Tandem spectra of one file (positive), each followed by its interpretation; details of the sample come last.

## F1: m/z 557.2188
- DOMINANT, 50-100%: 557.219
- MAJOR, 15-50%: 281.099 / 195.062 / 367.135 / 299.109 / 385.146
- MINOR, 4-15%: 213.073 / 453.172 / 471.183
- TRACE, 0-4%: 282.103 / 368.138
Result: Likely CC(O)CC(=O)OC(C)CC(=O)OC(C)CC(=O)OC(C)CC(=O)OC(C)CC(=O)OC(C)CC(=O)O (C24H38O13, [M+Na]+). Likely class: Carboxylic acids and derivatives. (p = 0.79). It comes off at 294 s.
Peak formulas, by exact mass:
  557.219: C24H38NaO13+ (precursor)
  471.183: C20H32NaO11+ loss of C4H6O2
  453.172: C20H30NaO10+
  385.146: C16H26NaO9+
  367.135: C16H24NaO8+
  299.109: C12H20NaO7+
  281.099: C12H18NaO6+
  213.073: C8H14NaO5+
  195.062: C8H12NaO4+
Possible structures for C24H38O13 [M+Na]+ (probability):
  CC(O)CC(=O)OC(C)CC(=O)OC(C)CC(=O)OC(C)CC(=O)OC(C)CC(=O)OC(C)CC(=O)O 79%
  none of these 21%

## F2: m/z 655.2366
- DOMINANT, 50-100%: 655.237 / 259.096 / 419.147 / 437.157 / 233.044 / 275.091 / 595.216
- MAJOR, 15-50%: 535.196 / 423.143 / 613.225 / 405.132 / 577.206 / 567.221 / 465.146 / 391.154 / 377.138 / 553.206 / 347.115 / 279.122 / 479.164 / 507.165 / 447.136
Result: Best ion formula, uncertain: C34H39O13+. (p = 0.81). It comes off at 294 s.
Peak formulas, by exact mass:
  655.237: C34H39O13+ (precursor)
  613.225: C32H37O12+ loss of C2H2O
  595.216: C32H35O11+ loss of C2H4O2
  577.206: C32H33O10+ loss of C2H6O3
  567.221: C31H35O10+ loss of C3H4O3
  553.206: C30H33O10+
  535.196: C30H31O9+
  507.165: C28H27O9+
  437.157: C25H25O7+
  423.143: C24H23O7+
  419.147: C25H23O6+
  405.132: C24H21O6+
  391.154: C24H23O5+
  377.138: C23H21O5+
  279.122: C15H19O5+
  275.091: C15H15O5+
  259.096: C15H15O4+
  233.044: C12H9O5+

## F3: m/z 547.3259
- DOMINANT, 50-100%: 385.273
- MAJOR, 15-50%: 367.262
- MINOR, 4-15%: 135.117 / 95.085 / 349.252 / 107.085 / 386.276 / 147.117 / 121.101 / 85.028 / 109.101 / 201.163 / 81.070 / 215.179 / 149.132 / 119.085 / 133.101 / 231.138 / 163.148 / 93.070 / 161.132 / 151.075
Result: Likely formula C31H46O8 ([M+H]+, ion C31H47O8+). (p = 0.85). It comes off at 295 s.
Peak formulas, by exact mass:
  385.273: C25H37O3+
  367.262: C25H35O2+
  349.252: C25H33O+
  231.138: C15H19O2+
  215.179: C16H23+
  201.163: C15H21+
  163.148: C12H19+
  161.132: C12H17+
  151.075: C9H11O2+
  149.132: C11H17+
  147.117: C11H15+
  135.117: C10H15+
  133.101: C10H13+
  121.101: C9H13+
  119.085: C9H11+
  109.101: C8H13+
  107.085: C8H11+
  95.085: C7H11+
  93.070: C7H9+
  85.028: C4H5O2+
  81.070: C6H9+

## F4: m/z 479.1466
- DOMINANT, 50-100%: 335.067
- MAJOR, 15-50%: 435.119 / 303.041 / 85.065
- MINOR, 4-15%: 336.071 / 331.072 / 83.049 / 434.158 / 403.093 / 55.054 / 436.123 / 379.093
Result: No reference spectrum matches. No formula scored well. By mass alone: 85.065 C5H9O+, 83.049 C5H7O+, 55.054 C4H7+. It comes off at 295 s.

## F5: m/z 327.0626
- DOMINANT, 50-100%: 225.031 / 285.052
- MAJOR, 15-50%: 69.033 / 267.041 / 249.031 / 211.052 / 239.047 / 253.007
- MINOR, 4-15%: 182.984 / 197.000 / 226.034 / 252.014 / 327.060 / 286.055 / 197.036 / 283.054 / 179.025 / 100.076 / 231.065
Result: Likely formula C15H15ClO6 ([M+H]+, ion C15H16ClO6+). (p = 0.83). It comes off at 296 s.
Peak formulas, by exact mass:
  327.060: C15H16ClO6+ (precursor)
  285.052: C13H14ClO5+ loss of C2H2O
  267.041: C13H12ClO4+ loss of C2H4O2
  249.031: C13H10ClO3+ loss of C2H6O3
  239.047: C12H12ClO3+ loss of C3H4O3
  231.065: C13H11O4+ loss of C2H5ClO2
  225.031: C11H10ClO3+
  211.052: C11H12ClO2+
  197.036: C10H10ClO2+
  197.000: C9H6ClO3+
  182.984: C8H4ClO3+
  179.025: C10H8ClO+
  69.033: C4H5O+

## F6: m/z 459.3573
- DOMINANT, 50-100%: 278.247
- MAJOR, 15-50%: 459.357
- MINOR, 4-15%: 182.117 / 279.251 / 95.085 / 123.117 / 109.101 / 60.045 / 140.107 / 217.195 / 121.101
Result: Best ion formula, uncertain: C28H47N2O3+. (p = 0.65). It comes off at 297 s.
Peak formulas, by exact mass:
  459.357: C28H47N2O3+ (precursor)
  278.247: C18H32NO+
  217.195: C16H25+
  182.117: C10H16NO2+
  140.107: C8H14NO+
  123.117: C9H15+
  121.101: C9H13+
  109.101: C8H13+
  95.085: C7H11+
  60.045: C2H6NO+

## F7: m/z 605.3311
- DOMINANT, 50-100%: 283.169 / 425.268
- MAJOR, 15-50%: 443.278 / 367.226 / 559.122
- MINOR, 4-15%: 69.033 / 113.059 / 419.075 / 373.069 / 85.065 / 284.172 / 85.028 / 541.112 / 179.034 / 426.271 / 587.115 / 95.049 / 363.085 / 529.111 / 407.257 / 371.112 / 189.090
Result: Likely formula C33H48O10 ([M+H]+, ion C33H49O10+). Likely class: Steroids and steroid derivatives. (p = 0.84). It comes off at 297 s.
Peak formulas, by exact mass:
  443.278: C27H39O5+
  425.268: C27H37O4+
  407.257: C27H35O3+
  367.226: C24H31O3+
  283.169: C19H23O2+
  189.090: C12H13O2+
  179.034: C9H7O4+
  113.059: C6H9O2+
  95.049: C6H7O+
  85.065: C5H9O+
  85.028: C4H5O2+
  69.033: C4H5O+

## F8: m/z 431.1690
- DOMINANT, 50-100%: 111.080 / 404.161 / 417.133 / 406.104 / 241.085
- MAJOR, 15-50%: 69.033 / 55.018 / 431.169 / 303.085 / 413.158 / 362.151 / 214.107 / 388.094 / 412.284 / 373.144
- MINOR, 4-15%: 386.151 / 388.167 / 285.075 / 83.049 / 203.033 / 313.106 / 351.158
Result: Best ion formula, uncertain: C23H27O8+. (p = 0.88). It comes off at 298 s.
Peak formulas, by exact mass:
  431.169: C23H27O8+ (precursor)
  413.158: C23H25O7+ loss of H2O
  351.158: C22H23O4+ loss of CH4O4
  313.106: C18H17O5+
  303.085: C16H15O6+
  285.075: C16H13O5+
  241.085: C15H13O3+
  203.033: C11H7O4+
  111.080: C7H11O+
  83.049: C5H7O+
  69.033: C4H5O+
  55.018: C3H3O+

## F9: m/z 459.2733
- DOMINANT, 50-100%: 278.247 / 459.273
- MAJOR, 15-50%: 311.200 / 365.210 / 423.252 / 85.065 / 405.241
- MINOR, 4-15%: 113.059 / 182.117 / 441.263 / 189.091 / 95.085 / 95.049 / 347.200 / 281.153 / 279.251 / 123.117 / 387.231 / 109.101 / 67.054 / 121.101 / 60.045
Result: Likely formula C27H38O6 ([M+H]+, ion C27H39O6+). (p = 0.83). It comes off at 298 s.
Peak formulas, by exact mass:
  459.273: C27H39O6+ (precursor)
  441.263: C27H37O5+ loss of H2O
  423.252: C27H35O4+ loss of 2 H2O
  405.241: C27H33O3+ loss of 3 H2O
  387.231: C27H31O2+ loss of H8O4
  365.210: C24H29O3+ loss of C3H10O3
  347.200: C24H27O2+
  311.200: C21H27O2+
  281.153: C19H21O2+
  189.091: C12H13O2+
  123.117: C9H15+
  121.101: C9H13+
  113.059: C6H9O2+
  109.101: C8H13+
  95.085: C7H11+
  95.049: C6H7O+
  85.065: C5H9O+
  67.054: C5H7+

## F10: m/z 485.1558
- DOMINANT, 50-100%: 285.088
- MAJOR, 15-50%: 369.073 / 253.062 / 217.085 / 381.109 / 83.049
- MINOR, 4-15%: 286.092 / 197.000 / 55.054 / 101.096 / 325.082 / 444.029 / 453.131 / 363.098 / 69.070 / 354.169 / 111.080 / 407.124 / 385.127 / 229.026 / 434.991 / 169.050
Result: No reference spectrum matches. Candidate ion formulas, none certain: C22H30O10P+, score 0.73; C27H26NaO7+, score 0.18. Top candidate: [M+H]+ of C22H29O10P. Under C22H30O10P+: fragments: 453.131 C21H26O9P+, 407.124 C20H24O7P+, 385.127 C21H21O7+, 381.109 C18H22O7P+, 369.073 C16H18O8P+, 363.098 C18H20O6P+, 325.082 C15H18O6P+, 285.088 C13H18O5P+, 253.062 C12H14O4P+, 229.026 C9H10O5P+, 217.085 C13H13O3+, 197.000 C8H6O4P+, 169.050 C8H9O4+, 111.080 C7H11O+, 101.096 C6H13O+, 83.049 C5H7O+, 69.070 C5H9+, 55.054 C4H7+. It comes off at 299 s.

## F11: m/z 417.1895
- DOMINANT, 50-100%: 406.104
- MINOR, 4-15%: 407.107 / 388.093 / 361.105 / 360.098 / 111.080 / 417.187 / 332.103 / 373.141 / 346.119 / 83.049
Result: Ion formula C23H29O7+; adduct and structure open. A better scan would help confirm this. Some main peaks are unassigned, so the spectrum may be mixed. It comes off at 299 s.

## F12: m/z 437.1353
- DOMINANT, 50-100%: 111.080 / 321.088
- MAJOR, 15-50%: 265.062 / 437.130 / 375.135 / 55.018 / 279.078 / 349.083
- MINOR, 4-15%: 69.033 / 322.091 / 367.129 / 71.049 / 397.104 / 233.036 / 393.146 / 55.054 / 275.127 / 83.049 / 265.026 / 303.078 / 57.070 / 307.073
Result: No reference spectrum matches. Candidate ion formulas, none certain: C22H26ClO7+, score 0.32; C26H22NaO5+, score 0.22. By mass alone: 111.080 C7H11O+, 83.049 C5H7O+, 71.049 C4H7O+, 69.033 C4H5O+, 57.070 C4H9+, 55.054 C4H7+, 55.018 C3H3O+. It comes off at 300 s.

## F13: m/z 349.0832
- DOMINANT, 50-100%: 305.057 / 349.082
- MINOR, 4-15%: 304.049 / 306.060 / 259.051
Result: Best ion formula, uncertain: C19H18KO4+. This ion alone may not settle the call. (p = 0.71). It comes off at 301 s.
Peak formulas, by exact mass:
  349.082: C19H18KO4+ (precursor)
  305.057: C17H14KO3+ loss of C2H4O
  304.049: C17H13KO3+•
  259.051: C16H12KO+ loss of C3H6O3

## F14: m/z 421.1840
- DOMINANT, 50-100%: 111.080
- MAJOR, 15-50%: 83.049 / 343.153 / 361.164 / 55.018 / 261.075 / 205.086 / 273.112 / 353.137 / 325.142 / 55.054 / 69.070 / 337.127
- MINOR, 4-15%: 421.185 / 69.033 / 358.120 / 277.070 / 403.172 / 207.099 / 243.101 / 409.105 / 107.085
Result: Likely formula C22H28O8 ([M+H]+, ion C22H29O8+). (p = 0.70). It comes off at 302 s.
Peak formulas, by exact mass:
  421.185: C22H29O8+ (precursor)
  361.164: C20H25O6+ loss of C2H4O2
  353.137: C21H21O5+ loss of CH8O3
  343.153: C20H23O5+ loss of C2H6O3
  337.127: C17H21O7+ loss of C5H8O
  325.142: C20H21O4+ loss of C2H8O4
  277.070: C14H13O6+
  273.112: C16H17O4+
  261.075: C14H13O5+
  243.101: C15H15O3+
  205.086: C12H13O3+
  111.080: C7H11O+
  107.085: C8H11+
  83.049: C5H7O+
  69.070: C5H9+
  69.033: C4H5O+
  55.054: C4H7+
  55.018: C3H3O+

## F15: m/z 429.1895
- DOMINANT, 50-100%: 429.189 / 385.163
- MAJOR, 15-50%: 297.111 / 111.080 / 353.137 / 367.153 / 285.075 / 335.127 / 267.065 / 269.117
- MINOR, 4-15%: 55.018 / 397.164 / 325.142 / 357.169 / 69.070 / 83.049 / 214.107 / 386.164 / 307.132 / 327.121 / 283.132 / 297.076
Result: Likely formula C24H28O7 ([M+H]+, ion C24H29O7+). (p = 0.78). It comes off at 302 s.
Peak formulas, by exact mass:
  429.189: C24H29O7+ (precursor)
  397.164: C23H25O6+ loss of CH4O
  385.163: C22H25O6+ loss of C2H4O
  367.153: C22H23O5+ loss of C2H6O2
  357.169: C21H25O5+ loss of C3H4O2
  353.137: C21H21O5+ loss of C3H8O2
  335.127: C21H19O4+ loss of C3H10O3
  327.121: C19H19O5+
  325.142: C20H21O4+
  307.132: C20H19O3+
  297.111: C18H17O4+
  297.076: C17H13O5+
  285.075: C16H13O5+
  283.132: C18H19O3+
  269.117: C17H17O3+
  267.065: C16H11O4+
  111.080: C7H11O+
  83.049: C5H7O+
  69.070: C5H9+
  55.018: C3H3O+

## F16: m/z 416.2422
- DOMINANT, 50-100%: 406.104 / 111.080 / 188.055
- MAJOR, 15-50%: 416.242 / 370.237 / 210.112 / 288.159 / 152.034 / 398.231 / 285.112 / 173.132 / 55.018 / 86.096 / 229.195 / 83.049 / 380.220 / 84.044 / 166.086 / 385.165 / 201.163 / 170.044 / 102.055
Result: Likely formula C24H33NO5 ([M+H]+, ion C24H34NO5+). (p = 0.96). It comes off at 302 s.
Peak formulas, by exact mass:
  416.242: C24H34NO5+ (precursor)
  398.231: C24H32NO4+ loss of H2O
  380.220: C24H30NO3+ loss of 2 H2O
  370.237: C23H32NO3+ loss of CH2O2
  288.159: C17H22NO3+
  285.112: C17H17O4+
  229.195: C17H25+
  210.112: C11H16NO3+
  201.163: C15H21+
  188.055: C7H10NO5+
  173.132: C13H17+
  170.044: C7H8NO4+
  166.086: C9H12NO2+
  152.034: C7H6NO3+
  111.080: C7H11O+
  102.055: C4H8NO2+
  86.096: C5H12N+
  84.044: C4H6NO+
  83.049: C5H7O+
  55.018: C3H3O+

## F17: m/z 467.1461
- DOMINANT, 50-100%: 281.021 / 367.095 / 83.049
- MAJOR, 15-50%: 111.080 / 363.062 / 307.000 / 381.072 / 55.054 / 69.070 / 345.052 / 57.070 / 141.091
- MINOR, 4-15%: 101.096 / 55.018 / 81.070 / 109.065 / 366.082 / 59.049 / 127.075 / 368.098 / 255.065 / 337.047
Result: Best ion formula, uncertain: C24H28KO7+. This ion alone may not settle the call. (p = 0.72). It comes off at 303 s.
Peak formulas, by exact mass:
  381.072: C19H18KO6+ loss of C5H10O
  367.095: C19H20KO5+
  363.062: C19H16KO5+
  337.047: C17H14KO5+
  307.000: C15H8KO5+
  281.021: C14H10KO4+
  255.065: C15H11O4+
  141.091: C8H13O2+
  127.075: C7H11O2+
  111.080: C7H11O+
  109.065: C7H9O+
  101.096: C6H13O+
  83.049: C5H7O+
  81.070: C6H9+
  69.070: C5H9+
  59.049: C3H7O+
  57.070: C4H9+
  55.054: C4H7+
  55.018: C3H3O+

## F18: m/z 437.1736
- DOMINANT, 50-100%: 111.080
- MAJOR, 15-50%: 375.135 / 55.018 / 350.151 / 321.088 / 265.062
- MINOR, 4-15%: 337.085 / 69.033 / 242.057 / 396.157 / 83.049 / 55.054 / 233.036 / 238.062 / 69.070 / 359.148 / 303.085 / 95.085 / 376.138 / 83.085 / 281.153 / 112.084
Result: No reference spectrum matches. Candidate ion formulas, none certain: C21H29N2O6S+, score 0.19. By mass alone: 111.080 C7H11O+, 95.085 C7H11+, 83.085 C6H11+, 83.049 C5H7O+, 69.070 C5H9+, 69.033 C4H5O+, 55.054 C4H7+, 55.018 C3H3O+. It comes off at 303 s.

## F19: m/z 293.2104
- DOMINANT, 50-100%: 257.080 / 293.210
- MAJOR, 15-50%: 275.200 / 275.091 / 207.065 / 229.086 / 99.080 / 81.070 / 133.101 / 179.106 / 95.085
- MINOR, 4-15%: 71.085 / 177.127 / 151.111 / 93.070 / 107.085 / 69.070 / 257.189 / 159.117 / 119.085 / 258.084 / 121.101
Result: Ion formula C18H29O3+; adduct and structure open. (p = 0.98). It comes off at 304 s.
Peak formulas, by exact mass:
  293.210: C18H29O3+ (precursor)
  275.200: C18H27O2+ loss of H2O
  257.189: C18H25O+ loss of 2 H2O
  179.106: C11H15O2+
  177.127: C12H17O+
  159.117: C12H15+
  151.111: C10H15O+
  133.101: C10H13+
  121.101: C9H13+
  119.085: C9H11+
  107.085: C8H11+
  99.080: C6H11O+
  95.085: C7H11+
  93.070: C7H9+
  81.070: C6H9+
  71.085: C5H11+
  69.070: C5H9+

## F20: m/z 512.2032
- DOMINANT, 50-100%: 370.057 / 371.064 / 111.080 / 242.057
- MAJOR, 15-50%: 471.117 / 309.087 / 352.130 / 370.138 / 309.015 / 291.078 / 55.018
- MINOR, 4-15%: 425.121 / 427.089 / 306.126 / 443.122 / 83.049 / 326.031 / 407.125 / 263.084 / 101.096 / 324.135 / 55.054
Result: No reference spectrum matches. No formula scored well. By mass alone: 111.080 C7H11O+, 101.096 C6H13O+, 83.049 C5H7O+, 55.054 C4H7+, 55.018 C3H3O+. It comes off at 304 s.

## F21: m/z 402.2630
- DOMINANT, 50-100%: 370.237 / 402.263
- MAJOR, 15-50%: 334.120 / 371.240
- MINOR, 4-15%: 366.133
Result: Likely formula C24H35NO4 ([M+H]+, ion C24H36NO4+). (p = 0.82). It comes off at 304 s.
Peak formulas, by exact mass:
  402.263: C24H36NO4+ (precursor)
  370.237: C23H32NO3+ loss of CH4O

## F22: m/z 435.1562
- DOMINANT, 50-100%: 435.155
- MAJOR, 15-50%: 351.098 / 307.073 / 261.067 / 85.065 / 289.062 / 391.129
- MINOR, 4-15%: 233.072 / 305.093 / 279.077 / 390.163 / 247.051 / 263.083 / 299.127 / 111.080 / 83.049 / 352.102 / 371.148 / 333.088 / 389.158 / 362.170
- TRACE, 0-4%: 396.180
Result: Likely metal adduct ion. (p = 0.55). It comes off at 305 s.

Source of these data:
Organism: Alternaria
Instrument: Q Exactive
Preparation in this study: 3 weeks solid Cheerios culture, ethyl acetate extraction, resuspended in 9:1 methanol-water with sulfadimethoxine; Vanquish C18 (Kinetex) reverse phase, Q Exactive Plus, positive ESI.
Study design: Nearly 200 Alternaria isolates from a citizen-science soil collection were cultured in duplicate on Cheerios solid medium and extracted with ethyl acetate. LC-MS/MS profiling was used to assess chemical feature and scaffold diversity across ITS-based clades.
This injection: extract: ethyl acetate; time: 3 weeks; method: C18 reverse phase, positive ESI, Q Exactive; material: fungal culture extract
Dataset: Chemical and Genetic Fungal Diversity
Accession: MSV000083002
